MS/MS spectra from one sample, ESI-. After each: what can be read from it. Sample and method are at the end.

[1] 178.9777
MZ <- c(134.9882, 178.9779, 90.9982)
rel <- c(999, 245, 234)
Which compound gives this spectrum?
Reads as inorganic or metal-containing ion. A better scan would help confirm this. (p = 0.78).

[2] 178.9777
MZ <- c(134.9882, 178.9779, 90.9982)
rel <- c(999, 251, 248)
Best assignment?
Reads as inorganic or metal-containing ion. A better scan would help confirm this. (p = 0.78).

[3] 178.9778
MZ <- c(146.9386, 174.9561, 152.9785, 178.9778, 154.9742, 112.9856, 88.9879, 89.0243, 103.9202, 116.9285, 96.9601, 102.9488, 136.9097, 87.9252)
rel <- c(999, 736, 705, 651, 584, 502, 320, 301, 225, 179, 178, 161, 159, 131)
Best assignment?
Reads as inorganic or metal-containing ion. (p = 0.80).

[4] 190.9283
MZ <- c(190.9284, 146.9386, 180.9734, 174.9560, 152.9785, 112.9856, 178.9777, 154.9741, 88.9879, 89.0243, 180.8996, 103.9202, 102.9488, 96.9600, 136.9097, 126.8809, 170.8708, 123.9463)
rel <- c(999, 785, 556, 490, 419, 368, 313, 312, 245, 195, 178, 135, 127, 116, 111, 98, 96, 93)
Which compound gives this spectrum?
Reads as inorganic or metal-containing ion. (p = 0.80).

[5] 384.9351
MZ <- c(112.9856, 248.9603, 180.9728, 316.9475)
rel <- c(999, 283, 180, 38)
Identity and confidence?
Probably not a sample metabolite as such: salt cluster ion, C6O6F9Na2-. (p = 0.96).

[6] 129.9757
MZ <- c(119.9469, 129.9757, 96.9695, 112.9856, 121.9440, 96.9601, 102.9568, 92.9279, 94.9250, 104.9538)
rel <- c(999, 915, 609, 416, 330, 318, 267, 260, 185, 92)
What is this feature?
Reads as inorganic or metal-containing ion. (p = 0.80).

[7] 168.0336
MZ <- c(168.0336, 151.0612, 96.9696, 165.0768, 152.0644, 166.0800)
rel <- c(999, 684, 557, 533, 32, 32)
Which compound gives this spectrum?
No formula scored well. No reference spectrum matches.

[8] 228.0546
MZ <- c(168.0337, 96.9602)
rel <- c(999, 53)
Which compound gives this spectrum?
Neutral losses: C2H4O2 to 168.0337. The ion is C6H14NO6S-. Class: Organic sulfuric acids and derivatives. (p = 1.00).

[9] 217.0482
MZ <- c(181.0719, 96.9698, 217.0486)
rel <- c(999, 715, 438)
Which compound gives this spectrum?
Neutral losses: HCl to 181.0719. Assigned ions: 181.0719 C6H13O6-, 96.9698 CH2ClO3-. [M+Cl]- of C6H14O6; probably Mannitol, OCC(O)C(O)C(O)C(O)CO or a near isomer. (p = 0.79).
Ranked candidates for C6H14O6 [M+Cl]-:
- 0.30 Mannitol, OCC(O)C(O)C(O)C(O)CO
- 0.70 something else

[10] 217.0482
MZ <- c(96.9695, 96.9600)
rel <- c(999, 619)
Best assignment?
[M+Cl]- of C6H14O6; probably Mannitol, OCC(O)C(O)C(O)C(O)CO or a near isomer. A better scan would help confirm this. (p = 0.73).
Ranked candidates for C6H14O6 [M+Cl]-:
- 0.22 Mannitol, OCC(O)C(O)C(O)C(O)CO
- 0.78 something else

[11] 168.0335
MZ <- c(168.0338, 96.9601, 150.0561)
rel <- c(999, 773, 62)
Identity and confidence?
Ion C4H10NO4S-, likely [M-H]- of C4H11NO4S; structure open. (p = 0.99).

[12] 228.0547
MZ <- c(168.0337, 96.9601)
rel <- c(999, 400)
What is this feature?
Neutral losses: C2H4O2 to 168.0337. Peaks explained: 168.0337 C4H10NO4S-, 96.9601 HO4S-. The ion is C6H14NO6S-. (p = 1.00).

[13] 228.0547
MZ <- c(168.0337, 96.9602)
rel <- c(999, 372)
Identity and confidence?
Neutral losses: C2H4O2 to 168.0337. The ion is C6H14NO6S-. Class: Organic sulfuric acids and derivatives. (p = 1.00).

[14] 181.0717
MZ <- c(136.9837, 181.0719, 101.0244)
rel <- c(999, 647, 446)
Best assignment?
The ion is C6H13O6-. A better scan would help confirm this.

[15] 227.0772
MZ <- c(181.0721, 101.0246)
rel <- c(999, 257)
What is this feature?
Neutral losses: CH2O2 to 181.0721. The ion is C7H15O8-. Class: Organooxygen compounds. (p = 1.00).

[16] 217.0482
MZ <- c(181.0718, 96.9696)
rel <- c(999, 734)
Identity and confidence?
Neutral losses: HCl to 181.0718. [M+Cl]- of C6H14O6; probably Mannitol, OCC(O)C(O)C(O)C(O)CO or a near isomer. (p = 0.79).
Ranked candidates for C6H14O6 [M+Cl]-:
- 0.30 Mannitol, OCC(O)C(O)C(O)C(O)CO
- 0.70 something else

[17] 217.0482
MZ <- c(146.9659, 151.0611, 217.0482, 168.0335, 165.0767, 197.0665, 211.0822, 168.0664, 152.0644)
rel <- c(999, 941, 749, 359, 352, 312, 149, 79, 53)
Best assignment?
Best ion formula, uncertain: C6H14ClO6-. A better scan would help confirm this.

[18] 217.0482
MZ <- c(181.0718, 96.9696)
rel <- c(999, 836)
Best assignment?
Neutral losses: HCl to 181.0718. [M+Cl]- of C6H14O6; probably Mannitol, OCC(O)C(O)C(O)C(O)CO or a near isomer. (p = 0.79).
Ranked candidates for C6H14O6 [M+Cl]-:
- 0.30 Mannitol, OCC(O)C(O)C(O)C(O)CO
- 0.70 something else

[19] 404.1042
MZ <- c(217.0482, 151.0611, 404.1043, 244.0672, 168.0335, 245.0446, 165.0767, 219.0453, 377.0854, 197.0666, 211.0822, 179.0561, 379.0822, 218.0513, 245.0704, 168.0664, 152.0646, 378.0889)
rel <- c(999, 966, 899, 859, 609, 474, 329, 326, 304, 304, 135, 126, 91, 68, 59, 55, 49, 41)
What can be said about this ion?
Small ions: 168.0664 C8H10NO3-, 165.0767 C6H13O5-, 151.0611 C5H11O5-. No formula scored well. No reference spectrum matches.

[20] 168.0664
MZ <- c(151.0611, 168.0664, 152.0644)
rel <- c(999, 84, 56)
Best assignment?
Best ion formula, uncertain: C8H10NO3-. Some main peaks are unassigned, so the spectrum may be mixed.

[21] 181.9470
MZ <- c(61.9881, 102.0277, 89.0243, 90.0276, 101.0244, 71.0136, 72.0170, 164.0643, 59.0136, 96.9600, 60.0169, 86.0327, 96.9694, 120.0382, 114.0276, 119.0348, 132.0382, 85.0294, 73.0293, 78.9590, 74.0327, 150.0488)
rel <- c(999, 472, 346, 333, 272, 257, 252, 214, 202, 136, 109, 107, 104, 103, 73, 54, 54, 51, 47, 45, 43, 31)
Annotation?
Probably not a sample metabolite as such: salt cluster ion, H2NO7PNa-. (p = 0.94).

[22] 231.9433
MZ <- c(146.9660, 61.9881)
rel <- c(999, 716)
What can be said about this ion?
Probably not a sample metabolite as such: salt cluster ion, N3O9Na2-. (p = 0.97).
